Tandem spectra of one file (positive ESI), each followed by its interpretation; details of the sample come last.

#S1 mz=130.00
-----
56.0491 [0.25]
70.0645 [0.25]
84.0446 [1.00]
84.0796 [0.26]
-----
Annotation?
Reads as inorganic or metal-containing ion. This scan alone may not settle the call. Estimated probability 0.78. Observed at 1.2 min.

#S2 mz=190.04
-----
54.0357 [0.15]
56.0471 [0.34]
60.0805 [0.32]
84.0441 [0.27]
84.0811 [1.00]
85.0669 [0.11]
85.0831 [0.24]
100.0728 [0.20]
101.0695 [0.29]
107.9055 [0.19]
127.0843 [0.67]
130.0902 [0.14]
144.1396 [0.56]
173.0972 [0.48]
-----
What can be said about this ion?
Reads as inorganic or metal-containing ion. This scan alone may not settle the call. Estimated probability 0.78. Observed at 1.2 min.

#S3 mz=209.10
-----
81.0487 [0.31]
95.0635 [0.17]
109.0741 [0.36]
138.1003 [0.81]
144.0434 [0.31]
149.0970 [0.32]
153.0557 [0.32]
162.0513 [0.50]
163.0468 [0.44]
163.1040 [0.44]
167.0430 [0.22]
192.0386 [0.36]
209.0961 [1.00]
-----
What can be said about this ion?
Reads as inorganic or metal-containing ion. This scan alone may not settle the call. Estimated probability 0.78. Observed at 1.2 min.

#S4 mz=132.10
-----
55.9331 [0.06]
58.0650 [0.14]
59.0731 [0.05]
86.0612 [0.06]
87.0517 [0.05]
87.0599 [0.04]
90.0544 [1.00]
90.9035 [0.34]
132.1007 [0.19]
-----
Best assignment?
Fragments with one fitting formula: 58.0650 C3H8N+. Observed at 1.2 min.

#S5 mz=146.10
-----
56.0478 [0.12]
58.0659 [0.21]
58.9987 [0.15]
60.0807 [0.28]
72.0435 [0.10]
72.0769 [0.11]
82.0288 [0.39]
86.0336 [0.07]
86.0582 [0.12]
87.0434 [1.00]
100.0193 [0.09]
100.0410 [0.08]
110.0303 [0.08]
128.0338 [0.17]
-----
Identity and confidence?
Reads as inorganic or metal-containing ion. This scan alone may not settle the call. Estimated probability 0.78. Observed at 1.2 min.

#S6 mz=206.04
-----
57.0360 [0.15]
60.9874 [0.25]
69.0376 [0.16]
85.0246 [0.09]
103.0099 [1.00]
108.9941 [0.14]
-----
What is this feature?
Reads as inorganic or metal-containing ion. This scan alone may not settle the call. Estimated probability 0.78. Observed at 1.2 min.

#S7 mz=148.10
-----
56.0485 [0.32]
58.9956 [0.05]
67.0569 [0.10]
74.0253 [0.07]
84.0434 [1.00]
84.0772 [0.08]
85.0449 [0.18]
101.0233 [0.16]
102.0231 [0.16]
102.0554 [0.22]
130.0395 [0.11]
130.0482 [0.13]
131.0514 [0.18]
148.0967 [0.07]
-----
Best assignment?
Reads as inorganic or metal-containing ion. This scan alone may not settle the call. Estimated probability 0.78. Observed at 1.2 min.

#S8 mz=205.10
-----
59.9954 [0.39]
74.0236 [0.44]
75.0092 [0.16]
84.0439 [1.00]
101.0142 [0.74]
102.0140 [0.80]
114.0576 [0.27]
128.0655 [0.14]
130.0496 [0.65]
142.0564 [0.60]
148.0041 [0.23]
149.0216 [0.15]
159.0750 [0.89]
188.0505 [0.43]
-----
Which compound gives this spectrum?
Reads as inorganic or metal-containing ion. This scan alone may not settle the call. Estimated probability 0.78. Observed at 1.2 min.

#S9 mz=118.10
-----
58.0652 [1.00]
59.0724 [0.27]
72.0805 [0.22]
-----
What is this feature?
Not annotated. Observed at 1.2 min.

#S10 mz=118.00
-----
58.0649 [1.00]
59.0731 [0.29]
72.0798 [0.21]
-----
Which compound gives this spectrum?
Reads as inorganic or metal-containing ion. This scan alone may not settle the call. Estimated probability 0.78. Observed at 1.2 min.

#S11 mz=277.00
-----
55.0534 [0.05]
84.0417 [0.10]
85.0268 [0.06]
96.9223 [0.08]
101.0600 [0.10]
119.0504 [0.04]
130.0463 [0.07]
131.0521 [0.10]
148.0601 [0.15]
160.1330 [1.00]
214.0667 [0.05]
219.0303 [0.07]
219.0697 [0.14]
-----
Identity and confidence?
Reads as inorganic or metal-containing ion. This scan alone may not settle the call. Estimated probability 0.78. Observed at 1.2 min.

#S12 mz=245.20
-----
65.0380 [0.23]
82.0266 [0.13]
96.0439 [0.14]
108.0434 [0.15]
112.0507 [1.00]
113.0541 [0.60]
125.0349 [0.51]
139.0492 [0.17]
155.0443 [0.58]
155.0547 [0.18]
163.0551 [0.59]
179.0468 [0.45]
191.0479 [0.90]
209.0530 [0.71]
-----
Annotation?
Reads as inorganic or metal-containing ion. This scan alone may not settle the call. Estimated probability 0.78. Observed at 1.2 min.

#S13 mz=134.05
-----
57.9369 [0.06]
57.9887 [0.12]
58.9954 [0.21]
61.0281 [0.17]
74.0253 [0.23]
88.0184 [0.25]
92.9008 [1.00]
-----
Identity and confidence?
Reads as inorganic or metal-containing ion. This scan alone may not settle the call. Estimated probability 0.78. Observed at 1.2 min.

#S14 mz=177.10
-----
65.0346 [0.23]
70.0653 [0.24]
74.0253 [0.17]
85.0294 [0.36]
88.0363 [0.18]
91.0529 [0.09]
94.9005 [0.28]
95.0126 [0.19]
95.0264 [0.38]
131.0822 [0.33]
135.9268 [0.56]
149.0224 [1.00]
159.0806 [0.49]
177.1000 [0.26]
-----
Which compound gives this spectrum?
Reads as inorganic or metal-containing ion. This scan alone may not settle the call. Estimated probability 0.78. Observed at 1.2 min.

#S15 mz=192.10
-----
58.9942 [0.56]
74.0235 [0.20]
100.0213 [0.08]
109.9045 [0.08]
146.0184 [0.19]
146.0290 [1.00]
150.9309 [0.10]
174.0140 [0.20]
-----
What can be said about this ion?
Reads as inorganic or metal-containing ion. This scan alone may not settle the call. Estimated probability 0.78. Observed at 1.2 min.

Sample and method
Sample origin: Mus musculus
MS platform: ABI Sciex 5600 TripleTOF
Study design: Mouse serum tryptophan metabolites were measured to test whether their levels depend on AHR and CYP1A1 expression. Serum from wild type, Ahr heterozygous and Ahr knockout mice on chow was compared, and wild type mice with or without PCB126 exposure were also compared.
Sample metadata: treatment: none (chow diet); material: serum; genotype: Ahr heterozygous (Ahr+/-); chromatography: Reversed phase; ACQUITY UPLC BEH C18 (100 x 2.1mm,1.7um)
Title: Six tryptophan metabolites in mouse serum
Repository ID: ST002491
